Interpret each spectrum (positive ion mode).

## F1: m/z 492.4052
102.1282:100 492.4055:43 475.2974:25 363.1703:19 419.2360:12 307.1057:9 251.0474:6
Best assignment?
Low-mass fragments fit 102.1282 C6H16N+. Tentative formulas, best first: C30H54NO4+ 0.46. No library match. Elutes at 5.5 min.

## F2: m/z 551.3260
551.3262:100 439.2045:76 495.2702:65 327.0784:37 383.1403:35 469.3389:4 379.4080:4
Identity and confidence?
Tentatively bis(2,4-ditert-butylphenyl) phenyl phosphate, CC(C)(C)c1ccc(OP(=O)(Oc2ccccc2)Oc2ccc(C(C)(C)C)cc2C(C)(C)C)c(C(C)(C)C)c1 (C34H47O4P, [M+H]+). Elutes at 5.7 min.
Possible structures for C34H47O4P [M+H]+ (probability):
- bis(2,4-ditert-butylphenyl) phenyl phosphate, CC(C)(C)c1ccc(OP(=O)(Oc2ccccc2)Oc2ccc(C(C)(C)C)cc2C(C)(C)C)c(C(C)(C)C)c1 55%
- other 45%

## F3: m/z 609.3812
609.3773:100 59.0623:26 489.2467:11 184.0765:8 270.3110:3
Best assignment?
Tentative composition C36H54N2O4P+. This ion alone may not settle the call. Elutes at 5.7 min.

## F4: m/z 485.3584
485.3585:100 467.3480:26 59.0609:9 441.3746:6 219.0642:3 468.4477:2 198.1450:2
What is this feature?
Losses from the precursor: H2O to 467.3480. Low-mass fragments fit 59.0609 C2H7N2+. Tentative formulas, best first: C26H49N2O6+ 0.84. Top candidate: [M+H]+ of C26H48N2O6. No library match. Elutes at 5.9 min.

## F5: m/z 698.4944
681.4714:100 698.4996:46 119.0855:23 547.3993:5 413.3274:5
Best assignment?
Tentative composition C42H68NO7+. Elutes at 6.0 min.
Possible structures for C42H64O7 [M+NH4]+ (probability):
- CCCCCCCCCCCCCCCCCC(=O)OCC(O)C1OC(c2ccc(C)c(C)c2)OC2COC(c3ccc(C)c(C)c3)OC21 14%
- other 86%

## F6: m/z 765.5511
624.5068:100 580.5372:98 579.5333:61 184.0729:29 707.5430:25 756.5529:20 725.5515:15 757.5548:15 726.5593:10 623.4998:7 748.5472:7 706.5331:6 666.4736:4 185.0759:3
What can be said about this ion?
Tentative composition C40H79NO10P+. The selected precursor is its M+1 isotope peak. Elutes at 6.2 min.

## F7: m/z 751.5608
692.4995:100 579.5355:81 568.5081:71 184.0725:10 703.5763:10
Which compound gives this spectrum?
Tentative formulas, best first: C39H80N2O9P+ 0.10. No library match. Elutes at 6.2 min.

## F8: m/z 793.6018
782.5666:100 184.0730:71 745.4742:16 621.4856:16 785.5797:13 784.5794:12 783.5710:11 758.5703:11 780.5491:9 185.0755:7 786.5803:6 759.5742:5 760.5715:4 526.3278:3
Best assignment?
Tentative composition C42H86N2O9P+. A better scan would help confirm this. Elutes at 6.4 min.

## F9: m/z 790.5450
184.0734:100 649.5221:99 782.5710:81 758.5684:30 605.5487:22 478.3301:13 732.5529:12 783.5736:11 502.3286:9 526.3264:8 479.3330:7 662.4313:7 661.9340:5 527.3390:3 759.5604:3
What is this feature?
Tentative composition C45H77NO8P+. Class: Glycerophospholipids. Elutes at 6.4 min.

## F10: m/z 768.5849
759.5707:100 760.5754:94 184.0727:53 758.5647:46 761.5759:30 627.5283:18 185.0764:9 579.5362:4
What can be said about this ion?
The ion is C44H83NO7P+. Some main peaks are unassigned, so the spectrum may be mixed. Elutes at 6.6 min.

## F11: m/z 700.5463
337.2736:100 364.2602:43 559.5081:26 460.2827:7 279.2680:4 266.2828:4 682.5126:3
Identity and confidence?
Tentative formulas, best first: C43H74NO6+ 0.17. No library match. Elutes at 6.8 min.

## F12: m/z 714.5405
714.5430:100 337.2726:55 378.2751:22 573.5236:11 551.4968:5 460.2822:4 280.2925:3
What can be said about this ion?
Losses from the precursor: C2H8NO4P to 573.5236. Tentative composition C40H77NO7P+. Elutes at 7.1 min.

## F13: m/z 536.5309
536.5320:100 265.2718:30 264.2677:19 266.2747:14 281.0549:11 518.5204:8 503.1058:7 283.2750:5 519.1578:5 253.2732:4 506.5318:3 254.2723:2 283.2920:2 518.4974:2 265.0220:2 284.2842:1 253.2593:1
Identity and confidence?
Losses from the precursor: H2O to 518.5204. The ion is C35H68NO2+. The selected precursor is its M+2 isotope peak. Elutes at 7.1 min.

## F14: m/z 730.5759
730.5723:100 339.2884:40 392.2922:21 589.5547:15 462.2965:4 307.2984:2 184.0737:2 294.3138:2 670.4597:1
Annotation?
Losses from the precursor: C2H8NO4P to 589.5547. Tentatively the lipid PE O-36:2 (C41H80NO7P, [M+H]+). Elutes at 7.8 min.

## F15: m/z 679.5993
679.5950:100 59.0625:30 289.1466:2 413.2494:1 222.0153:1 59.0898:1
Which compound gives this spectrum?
The ion is C41H79N2O5+. This ion alone may not settle the call. Elutes at 8.1 min.

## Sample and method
Sample origin: Homo sapiens
Study design: Lipidomics of retinal exudates in Coats disease, comparing subretinal fluid and cyst/blood-derived material with plasma from patients and a control. Pooled plasma, lipid standards and experiment pools serve as quality and reference samples.
Material: plasma
Clinical group: control
Title: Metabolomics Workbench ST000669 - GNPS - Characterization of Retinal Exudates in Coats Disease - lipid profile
